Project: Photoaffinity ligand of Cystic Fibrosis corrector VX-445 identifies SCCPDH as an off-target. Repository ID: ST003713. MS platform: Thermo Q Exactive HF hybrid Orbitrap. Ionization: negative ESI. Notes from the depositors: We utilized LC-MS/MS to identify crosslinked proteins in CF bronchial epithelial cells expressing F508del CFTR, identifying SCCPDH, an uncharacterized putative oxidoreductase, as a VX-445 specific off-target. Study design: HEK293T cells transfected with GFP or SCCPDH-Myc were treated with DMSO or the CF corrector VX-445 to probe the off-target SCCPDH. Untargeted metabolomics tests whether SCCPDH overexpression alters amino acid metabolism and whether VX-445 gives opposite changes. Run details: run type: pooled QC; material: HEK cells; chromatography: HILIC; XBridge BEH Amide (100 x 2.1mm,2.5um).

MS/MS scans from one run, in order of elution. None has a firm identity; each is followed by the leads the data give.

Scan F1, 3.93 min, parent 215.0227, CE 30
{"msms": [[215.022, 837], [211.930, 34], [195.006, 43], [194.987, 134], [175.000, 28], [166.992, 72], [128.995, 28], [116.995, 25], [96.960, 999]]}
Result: Likely formula C5H12O7S ([M-H]-, ion C5H11O7S-). Class: Organic sulfuric acids and derivatives. (p = 0.83).
Possible structures for C5H12O7S [M-H]- (probability): [3-hydroxy-2,2-bis(hydroxymethyl)propyl] hydrogen sulfate, O=S(=O)(O)OCC(CO)(CO)CO (in silico) (0.07); CC(O)C(O)C(O)COS(=O)(=O)O (in silico) (0.03); not listed (0.90)
Peak assignments: 96.960 HO4S-; 215.022 C5H11O7S- precursor

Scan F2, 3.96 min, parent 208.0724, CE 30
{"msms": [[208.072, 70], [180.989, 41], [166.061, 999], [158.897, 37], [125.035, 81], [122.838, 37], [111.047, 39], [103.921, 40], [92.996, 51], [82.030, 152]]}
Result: Likely formula C9H11N3O3 ([M-H]-, ion C9H10N3O3-). (p = 0.87).
Peak assignments: 82.030 C4H4NO-; 125.035 C5H5N2O2- (C4H5NO lost); 166.061 C7H8N3O2- (C2H2O lost); 208.072 C9H10N3O3- precursor

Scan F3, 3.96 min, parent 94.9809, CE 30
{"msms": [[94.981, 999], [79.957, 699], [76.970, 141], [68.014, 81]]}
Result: Likely Methanesulfonic acid, CS(=O)(=O)O (CH4O3S, [M-H]-). (p = 0.78) The spectrum may be mixed.
Possible structures for CH4O3S [M-H]- (probability): Methanesulfonic acid, CS(=O)(=O)O (0.78); O=[SH](O)=CO (0.03); not listed (0.19)
Peak assignments: 76.970 CHO2S- (H2O lost); 94.981 CH3O3S- precursor

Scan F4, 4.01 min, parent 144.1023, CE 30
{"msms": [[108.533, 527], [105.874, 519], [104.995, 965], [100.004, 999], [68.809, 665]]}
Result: Ion formula probably C7H14NO2-. Some main peaks are unassigned, so the spectrum may be mixed. The spectrum may be mixed.

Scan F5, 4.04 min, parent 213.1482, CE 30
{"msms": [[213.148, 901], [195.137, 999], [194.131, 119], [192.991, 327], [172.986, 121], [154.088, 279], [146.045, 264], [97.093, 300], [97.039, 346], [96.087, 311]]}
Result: Neutral losses: H2O to 195.137. Formula: undetermined. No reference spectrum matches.

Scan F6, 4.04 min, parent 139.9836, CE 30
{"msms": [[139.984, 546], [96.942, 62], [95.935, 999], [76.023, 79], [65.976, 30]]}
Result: [M-H]- of C2H7NO2S2; best candidate, uncertain: [hydroxysulfonothioyl(methyl)amino]methane, CN(C)S(=O)(O)=S. (p = 0.51).
Possible structures for C2H7NO2S2 [M-H]- (probability): [hydroxysulfonothioyl(methyl)amino]methane, CN(C)S(=O)(O)=S (0.51); Thiotaurine, NCCS(=O)(O)=S (0.12); (hydroxysulfonothioylamino)ethane, CCNS(=O)(O)=S (0.04); not listed (0.33)
Peak assignments: 76.023 C2H6NS- (O2S lost); 96.942 HO2S2- (C2H5N lost); 139.984 C2H6NO2S2- precursor

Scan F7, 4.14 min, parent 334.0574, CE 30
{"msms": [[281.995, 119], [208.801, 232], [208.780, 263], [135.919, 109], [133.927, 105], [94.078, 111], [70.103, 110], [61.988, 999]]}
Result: Tentative formulas, best first: C15H12NO8- (score 0.41, explains 36%); C16H16NO3S2- (score 0.08, explains 36%). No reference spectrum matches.

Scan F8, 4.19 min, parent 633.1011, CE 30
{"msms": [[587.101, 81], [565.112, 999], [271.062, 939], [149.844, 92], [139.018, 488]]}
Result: Tentative formulas, best first: C28H26O15P- (score 0.19, explains 91%). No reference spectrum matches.

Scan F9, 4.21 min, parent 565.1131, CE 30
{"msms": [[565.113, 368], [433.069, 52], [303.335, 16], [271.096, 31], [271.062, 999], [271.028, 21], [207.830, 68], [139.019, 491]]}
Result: Tentative formulas, best first: C32H21O10- (score 0.57, explains 80%); C24H25N2O12S- (score 0.10, explains 85%). The first would be C32H22O10 as [M-H]-. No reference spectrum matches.

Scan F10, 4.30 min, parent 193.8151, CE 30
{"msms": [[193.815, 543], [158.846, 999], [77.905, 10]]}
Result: Reads as inorganic or metal-containing ion. A better scan would help confirm this. (p = 0.78)

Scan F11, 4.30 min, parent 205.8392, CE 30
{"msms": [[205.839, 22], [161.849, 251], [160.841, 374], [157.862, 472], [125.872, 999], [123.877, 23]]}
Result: Reads as inorganic or metal-containing ion. (p = 0.80)

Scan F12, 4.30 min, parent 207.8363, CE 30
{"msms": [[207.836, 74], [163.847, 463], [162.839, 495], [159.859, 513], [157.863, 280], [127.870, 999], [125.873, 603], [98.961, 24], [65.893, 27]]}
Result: Reads as inorganic or metal-containing ion. (p = 0.80)

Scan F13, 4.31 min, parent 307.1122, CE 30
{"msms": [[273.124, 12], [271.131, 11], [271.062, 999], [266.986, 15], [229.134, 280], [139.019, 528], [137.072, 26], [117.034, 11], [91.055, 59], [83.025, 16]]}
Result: Ion formula probably C15H19N2O3S-. Some main peaks are unassigned, so the spectrum may be mixed. The spectrum may be mixed.

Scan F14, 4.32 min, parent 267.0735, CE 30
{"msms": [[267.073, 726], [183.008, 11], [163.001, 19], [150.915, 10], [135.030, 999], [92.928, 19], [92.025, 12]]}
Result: Likely formula C10H12N4O5 ([M-H]-, ion C10H11N4O5-). (p = 0.87).
Possible structures for C10H12N4O5 [M-H]- (probability): Allopurinol riboside, OCC1OC(n2ncc3c(O)ncnc32)C(O)C1O (0.29); Inosine, O=c1nc[nH]c2c1ncn2C1OC(CO)C(O)C1O (0.04); not listed (0.67)
Peak assignments: 135.030 C5H3N4O-; 267.073 C10H11N4O5- precursor

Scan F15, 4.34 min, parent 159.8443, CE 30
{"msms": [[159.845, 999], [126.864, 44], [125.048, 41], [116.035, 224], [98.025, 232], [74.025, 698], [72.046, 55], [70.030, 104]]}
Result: Formula: undetermined. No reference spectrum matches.

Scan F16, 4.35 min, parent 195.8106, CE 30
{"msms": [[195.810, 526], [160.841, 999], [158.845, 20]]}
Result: Reads as inorganic or metal-containing ion. (p = 0.80)

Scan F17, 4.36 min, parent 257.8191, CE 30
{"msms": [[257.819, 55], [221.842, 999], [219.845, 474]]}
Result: Reads as inorganic or metal-containing ion. (p = 0.80)

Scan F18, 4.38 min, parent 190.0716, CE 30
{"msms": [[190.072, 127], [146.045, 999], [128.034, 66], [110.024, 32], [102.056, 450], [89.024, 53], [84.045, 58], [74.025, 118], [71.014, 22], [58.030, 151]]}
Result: [M-H]- of C7H13NO5; best candidate, uncertain: N-lactoylthreonine, CC(O)C(=O)NC(C(=O)O)C(C)O. Class: Carboxylic acids and derivatives. (p = 0.67).
Possible structures for C7H13NO5 [M-H]- (probability): N-lactoylthreonine, CC(O)C(=O)NC(C(=O)O)C(C)O (0.67); not listed (0.33)
Peak assignments: 58.030 C2H4NO-; 74.025 C2H4NO2-; 84.045 C4H6NO-; 89.024 C3H5O3-; 102.056 C4H8NO2- (C3H4O3 lost); 128.034 C5H6NO3- (C2H6O2 lost); 146.045 C5H8NO4- (C2H4O lost); 190.072 C7H12NO5- precursor

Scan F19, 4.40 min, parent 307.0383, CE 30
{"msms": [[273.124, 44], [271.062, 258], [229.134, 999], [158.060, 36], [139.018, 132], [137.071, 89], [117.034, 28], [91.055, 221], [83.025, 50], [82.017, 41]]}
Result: Formula: undetermined. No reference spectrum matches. The spectrum may be mixed.

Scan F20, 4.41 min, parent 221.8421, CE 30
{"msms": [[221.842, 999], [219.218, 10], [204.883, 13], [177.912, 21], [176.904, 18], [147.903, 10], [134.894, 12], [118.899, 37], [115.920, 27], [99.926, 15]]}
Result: Reads as inorganic or metal-containing ion. (p = 0.80) The spectrum may be mixed.

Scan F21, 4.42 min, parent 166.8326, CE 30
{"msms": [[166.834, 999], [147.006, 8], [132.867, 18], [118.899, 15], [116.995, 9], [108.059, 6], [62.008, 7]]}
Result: Reads as inorganic or metal-containing ion. (p = 0.80)

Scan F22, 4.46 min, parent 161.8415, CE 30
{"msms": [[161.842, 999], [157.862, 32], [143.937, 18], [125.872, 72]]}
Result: Reads as inorganic or metal-containing ion. A better scan would help confirm this. (p = 0.78)

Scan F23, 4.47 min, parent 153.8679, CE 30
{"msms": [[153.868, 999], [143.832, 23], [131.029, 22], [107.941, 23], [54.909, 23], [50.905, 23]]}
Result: Reads as inorganic or metal-containing ion. (p = 0.65)

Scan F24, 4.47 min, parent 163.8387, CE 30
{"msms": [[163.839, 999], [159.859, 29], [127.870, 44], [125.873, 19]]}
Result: Reads as inorganic or metal-containing ion. (p = 0.80)

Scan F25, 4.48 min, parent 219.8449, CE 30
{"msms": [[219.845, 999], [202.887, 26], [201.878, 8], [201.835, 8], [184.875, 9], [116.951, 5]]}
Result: Reads as inorganic or metal-containing ion. (p = 0.65)

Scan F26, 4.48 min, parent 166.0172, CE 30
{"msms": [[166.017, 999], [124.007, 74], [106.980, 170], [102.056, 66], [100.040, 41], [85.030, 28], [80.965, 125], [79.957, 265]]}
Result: Likely N-Acetyltaurine, CC(=O)NCCS(=O)(=O)O (C4H9NO4S, [M-H]-). Class: Organic sulfonic acids and derivatives. (p = 0.75).
Possible structures for C4H9NO4S [M-H]- (probability): N-Acetyltaurine, CC(=O)NCCS(=O)(=O)O (0.75); not listed (0.25)
Peak assignments: 80.965 HO3S- (C4H7NO lost); 85.030 C4H5O2- (H3NO2S lost); 100.040 C4H6NO2- (H2O2S lost); 102.056 C4H8NO2- (O2S lost); 106.980 C2H3O3S- (C2H5NO lost); 124.007 C2H6NO3S- taurine; 166.017 C4H8NO4S- precursor

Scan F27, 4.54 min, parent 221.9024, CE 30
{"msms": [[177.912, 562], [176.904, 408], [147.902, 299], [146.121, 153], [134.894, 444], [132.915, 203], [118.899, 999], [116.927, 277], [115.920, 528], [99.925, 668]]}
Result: Reads as inorganic or metal-containing ion. (p = 0.80)

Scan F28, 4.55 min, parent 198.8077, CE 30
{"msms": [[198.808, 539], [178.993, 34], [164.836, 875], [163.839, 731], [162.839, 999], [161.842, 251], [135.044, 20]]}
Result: Reads as inorganic or metal-containing ion. (p = 0.80)

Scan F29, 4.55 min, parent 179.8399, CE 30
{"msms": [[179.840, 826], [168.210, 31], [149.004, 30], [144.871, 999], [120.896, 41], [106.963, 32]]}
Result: Reads as inorganic or metal-containing ion. (p = 0.65)

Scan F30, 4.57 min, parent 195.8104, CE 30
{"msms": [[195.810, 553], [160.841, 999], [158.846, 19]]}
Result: Reads as inorganic or metal-containing ion. (p = 0.80)

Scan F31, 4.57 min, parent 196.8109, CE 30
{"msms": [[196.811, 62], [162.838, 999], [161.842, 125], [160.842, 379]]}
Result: Reads as inorganic or metal-containing ion. (p = 0.80)

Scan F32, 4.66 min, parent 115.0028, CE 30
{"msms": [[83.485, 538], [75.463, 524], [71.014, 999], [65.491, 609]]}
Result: The ion is C4H3O4-. A better scan would help confirm this. Some main peaks are unassigned, so the spectrum may be mixed.

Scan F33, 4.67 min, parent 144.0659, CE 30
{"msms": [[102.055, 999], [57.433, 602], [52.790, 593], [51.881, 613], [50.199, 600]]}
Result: The ion is C6H10NO3-. A better scan would help confirm this. Some main peaks are unassigned, so the spectrum may be mixed.

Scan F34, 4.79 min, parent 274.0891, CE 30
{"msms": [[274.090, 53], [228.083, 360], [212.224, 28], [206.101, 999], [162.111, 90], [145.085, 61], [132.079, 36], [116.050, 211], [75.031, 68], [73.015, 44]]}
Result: Neutral losses: CH2O2 to 228.083. Tentative formulas, best first: C15H16NO2S- (score 0.31, explains 74%). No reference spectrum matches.
